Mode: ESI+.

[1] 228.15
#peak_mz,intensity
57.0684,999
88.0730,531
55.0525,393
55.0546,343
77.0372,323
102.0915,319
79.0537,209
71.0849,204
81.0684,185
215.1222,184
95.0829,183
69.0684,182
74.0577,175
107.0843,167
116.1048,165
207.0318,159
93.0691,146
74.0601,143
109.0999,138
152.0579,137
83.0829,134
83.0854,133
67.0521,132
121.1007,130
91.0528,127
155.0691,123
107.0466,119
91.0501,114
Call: Small ions: 83.0854 C6H11+, 55.0546 C4H7+. Formula: undetermined. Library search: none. Observed at 22.5 min.

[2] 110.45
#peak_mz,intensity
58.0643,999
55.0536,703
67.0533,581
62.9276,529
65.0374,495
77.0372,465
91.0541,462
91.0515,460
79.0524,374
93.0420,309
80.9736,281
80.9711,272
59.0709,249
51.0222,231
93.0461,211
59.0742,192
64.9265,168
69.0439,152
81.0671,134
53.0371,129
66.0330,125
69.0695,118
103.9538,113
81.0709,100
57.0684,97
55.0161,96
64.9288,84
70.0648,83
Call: Formula: undetermined. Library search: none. Observed at 22.6 min.

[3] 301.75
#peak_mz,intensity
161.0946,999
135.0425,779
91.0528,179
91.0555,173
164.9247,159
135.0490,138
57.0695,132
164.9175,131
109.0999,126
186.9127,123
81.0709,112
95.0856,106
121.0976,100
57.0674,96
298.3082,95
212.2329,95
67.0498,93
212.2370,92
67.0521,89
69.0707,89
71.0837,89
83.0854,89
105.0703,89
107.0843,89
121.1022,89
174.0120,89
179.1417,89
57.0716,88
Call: Small ions: 95.0856 C7H11+, 83.0854 C6H11+, 57.0695 C4H9+. Formula: undetermined. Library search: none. Observed at 22.6 min.

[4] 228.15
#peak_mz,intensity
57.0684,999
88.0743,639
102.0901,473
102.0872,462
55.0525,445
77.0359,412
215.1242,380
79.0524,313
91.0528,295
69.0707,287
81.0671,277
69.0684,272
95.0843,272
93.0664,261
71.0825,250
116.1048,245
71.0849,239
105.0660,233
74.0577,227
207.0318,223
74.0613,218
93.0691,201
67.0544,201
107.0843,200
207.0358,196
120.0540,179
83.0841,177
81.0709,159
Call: Small ions: 67.0544 C5H7+. Formula: undetermined. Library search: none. Observed at 22.6 min.

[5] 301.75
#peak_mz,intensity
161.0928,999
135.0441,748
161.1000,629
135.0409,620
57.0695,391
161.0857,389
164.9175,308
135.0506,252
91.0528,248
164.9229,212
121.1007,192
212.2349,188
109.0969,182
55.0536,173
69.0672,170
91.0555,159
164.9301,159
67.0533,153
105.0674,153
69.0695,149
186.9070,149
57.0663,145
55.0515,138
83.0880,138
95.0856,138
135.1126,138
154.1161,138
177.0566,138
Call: Small ions: 95.0856 C7H11+, 69.0695 C5H9+, 57.0695 C4H9+. Formula: undetermined. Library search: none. Observed at 22.5 min.

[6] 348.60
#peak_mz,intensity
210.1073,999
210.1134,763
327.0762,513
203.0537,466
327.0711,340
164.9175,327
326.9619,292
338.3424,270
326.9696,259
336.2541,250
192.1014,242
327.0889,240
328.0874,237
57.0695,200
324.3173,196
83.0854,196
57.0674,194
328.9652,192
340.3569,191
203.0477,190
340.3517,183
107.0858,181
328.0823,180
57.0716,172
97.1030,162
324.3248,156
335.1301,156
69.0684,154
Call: Small ions: 107.0858 C8H11+, 83.0854 C6H11+, 57.0695 C4H9+. Formula: undetermined. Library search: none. Observed at 22.5 min.

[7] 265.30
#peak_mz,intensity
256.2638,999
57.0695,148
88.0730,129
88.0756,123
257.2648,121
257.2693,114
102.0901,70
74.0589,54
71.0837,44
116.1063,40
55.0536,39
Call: Small ions: 57.0695 C4H9+. Formula: undetermined. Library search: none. Observed at 22.5 min.

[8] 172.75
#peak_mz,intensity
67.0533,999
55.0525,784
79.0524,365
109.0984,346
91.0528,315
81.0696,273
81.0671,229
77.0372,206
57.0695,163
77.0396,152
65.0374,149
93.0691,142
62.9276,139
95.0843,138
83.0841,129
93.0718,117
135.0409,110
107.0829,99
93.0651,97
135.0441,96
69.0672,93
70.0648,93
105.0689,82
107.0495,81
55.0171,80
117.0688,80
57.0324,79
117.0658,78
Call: Formula: undetermined. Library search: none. Observed at 22.6 min.

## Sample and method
Organism listed for the study: Water
Preparation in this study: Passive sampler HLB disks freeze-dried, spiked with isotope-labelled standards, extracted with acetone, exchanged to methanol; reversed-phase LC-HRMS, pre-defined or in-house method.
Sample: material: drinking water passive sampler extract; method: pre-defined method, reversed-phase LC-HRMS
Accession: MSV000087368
